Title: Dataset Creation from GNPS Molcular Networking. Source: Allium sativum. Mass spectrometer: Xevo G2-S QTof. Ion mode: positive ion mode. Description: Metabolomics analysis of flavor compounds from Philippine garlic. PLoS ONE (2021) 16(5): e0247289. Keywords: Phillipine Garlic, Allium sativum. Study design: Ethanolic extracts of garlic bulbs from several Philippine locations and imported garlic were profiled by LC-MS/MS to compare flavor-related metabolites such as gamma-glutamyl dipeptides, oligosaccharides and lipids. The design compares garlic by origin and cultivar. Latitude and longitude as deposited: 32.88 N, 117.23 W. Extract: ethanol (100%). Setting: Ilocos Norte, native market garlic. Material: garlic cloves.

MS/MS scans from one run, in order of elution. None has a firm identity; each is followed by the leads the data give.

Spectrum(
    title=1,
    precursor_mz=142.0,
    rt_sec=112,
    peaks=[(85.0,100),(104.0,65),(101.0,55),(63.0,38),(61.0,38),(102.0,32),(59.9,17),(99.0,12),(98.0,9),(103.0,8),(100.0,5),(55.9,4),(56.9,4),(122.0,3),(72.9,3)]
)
Likely inorganic or metal-containing ion. This scan alone may not settle the call. Estimated probability 0.78.

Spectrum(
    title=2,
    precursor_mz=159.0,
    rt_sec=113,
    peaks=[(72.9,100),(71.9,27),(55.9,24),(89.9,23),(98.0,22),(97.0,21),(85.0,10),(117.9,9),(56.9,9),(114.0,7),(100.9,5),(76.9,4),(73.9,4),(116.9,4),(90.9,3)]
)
Likely inorganic or metal-containing ion. This scan alone may not settle the call. Estimated probability 0.78.

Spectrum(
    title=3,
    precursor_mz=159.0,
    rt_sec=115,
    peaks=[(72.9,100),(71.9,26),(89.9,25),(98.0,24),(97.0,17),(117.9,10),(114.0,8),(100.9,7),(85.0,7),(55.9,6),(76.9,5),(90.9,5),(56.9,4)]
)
Likely inorganic or metal-containing ion. This scan alone may not settle the call. Estimated probability 0.78.

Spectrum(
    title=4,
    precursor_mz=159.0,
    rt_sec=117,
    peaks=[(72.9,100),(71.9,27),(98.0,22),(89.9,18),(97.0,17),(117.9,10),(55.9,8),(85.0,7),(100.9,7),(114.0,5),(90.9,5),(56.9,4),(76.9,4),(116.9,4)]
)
Likely inorganic or metal-containing ion. This scan alone may not settle the call. Estimated probability 0.78.

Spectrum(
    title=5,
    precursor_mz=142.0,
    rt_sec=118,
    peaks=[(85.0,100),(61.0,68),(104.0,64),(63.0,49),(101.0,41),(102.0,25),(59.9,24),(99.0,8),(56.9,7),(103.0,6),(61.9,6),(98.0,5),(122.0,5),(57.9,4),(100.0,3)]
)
Likely inorganic or metal-containing ion. This scan alone may not settle the call. Estimated probability 0.78.

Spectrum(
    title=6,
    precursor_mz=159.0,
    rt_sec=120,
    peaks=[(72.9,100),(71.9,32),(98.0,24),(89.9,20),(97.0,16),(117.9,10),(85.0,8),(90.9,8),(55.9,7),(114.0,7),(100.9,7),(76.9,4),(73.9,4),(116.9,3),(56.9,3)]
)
Likely inorganic or metal-containing ion. This scan alone may not settle the call. Estimated probability 0.78.

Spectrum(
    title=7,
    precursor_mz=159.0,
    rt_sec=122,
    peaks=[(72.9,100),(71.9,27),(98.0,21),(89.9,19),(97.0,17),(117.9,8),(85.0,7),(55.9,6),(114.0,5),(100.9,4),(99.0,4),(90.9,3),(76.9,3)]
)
Likely inorganic or metal-containing ion. This scan alone may not settle the call. Estimated probability 0.78.

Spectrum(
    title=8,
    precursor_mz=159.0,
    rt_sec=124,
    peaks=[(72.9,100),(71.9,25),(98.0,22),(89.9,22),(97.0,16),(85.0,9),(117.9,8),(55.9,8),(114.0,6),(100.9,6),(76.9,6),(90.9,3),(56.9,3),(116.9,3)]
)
Likely inorganic or metal-containing ion. This scan alone may not settle the call. Estimated probability 0.78.

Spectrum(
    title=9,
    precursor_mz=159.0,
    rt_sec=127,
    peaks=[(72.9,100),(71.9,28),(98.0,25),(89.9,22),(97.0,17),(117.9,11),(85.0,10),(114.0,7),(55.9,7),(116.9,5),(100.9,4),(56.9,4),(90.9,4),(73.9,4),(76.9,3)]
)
Likely inorganic or metal-containing ion. This scan alone may not settle the call. Estimated probability 0.78.

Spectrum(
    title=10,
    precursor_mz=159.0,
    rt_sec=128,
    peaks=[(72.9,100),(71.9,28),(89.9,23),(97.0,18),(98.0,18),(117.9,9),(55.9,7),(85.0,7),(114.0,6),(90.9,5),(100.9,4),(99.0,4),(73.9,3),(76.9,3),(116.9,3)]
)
Likely inorganic or metal-containing ion. This scan alone may not settle the call. Estimated probability 0.78.

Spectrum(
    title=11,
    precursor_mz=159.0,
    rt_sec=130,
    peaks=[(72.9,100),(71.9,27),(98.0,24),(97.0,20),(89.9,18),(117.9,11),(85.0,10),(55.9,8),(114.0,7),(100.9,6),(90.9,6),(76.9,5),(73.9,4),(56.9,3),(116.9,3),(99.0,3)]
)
Likely inorganic or metal-containing ion. This scan alone may not settle the call. Estimated probability 0.78.

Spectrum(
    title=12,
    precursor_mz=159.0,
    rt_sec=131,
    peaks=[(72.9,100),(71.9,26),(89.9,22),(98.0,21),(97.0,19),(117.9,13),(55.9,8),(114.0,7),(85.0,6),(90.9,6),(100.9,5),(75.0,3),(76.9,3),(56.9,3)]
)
Likely inorganic or metal-containing ion. This scan alone may not settle the call. Estimated probability 0.78.

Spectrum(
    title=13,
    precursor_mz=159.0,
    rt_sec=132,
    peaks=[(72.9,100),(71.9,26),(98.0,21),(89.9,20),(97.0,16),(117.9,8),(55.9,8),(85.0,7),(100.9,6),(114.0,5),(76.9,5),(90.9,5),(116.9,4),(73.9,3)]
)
Likely inorganic or metal-containing ion. This scan alone may not settle the call. Estimated probability 0.78.

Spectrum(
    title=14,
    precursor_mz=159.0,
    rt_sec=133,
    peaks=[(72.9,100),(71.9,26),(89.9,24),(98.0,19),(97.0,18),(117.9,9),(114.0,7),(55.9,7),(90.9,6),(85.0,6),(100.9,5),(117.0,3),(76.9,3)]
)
Likely inorganic or metal-containing ion. This scan alone may not settle the call. Estimated probability 0.78.

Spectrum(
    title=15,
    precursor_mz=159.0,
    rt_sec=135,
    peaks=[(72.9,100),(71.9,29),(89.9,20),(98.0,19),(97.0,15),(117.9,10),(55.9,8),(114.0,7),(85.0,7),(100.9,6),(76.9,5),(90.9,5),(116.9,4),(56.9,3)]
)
Likely inorganic or metal-containing ion. This scan alone may not settle the call. Estimated probability 0.78.

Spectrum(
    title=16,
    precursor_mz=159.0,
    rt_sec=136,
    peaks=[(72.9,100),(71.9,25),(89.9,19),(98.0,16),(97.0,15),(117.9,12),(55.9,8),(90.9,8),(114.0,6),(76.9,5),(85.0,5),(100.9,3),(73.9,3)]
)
Likely inorganic or metal-containing ion. This scan alone may not settle the call. Estimated probability 0.78.
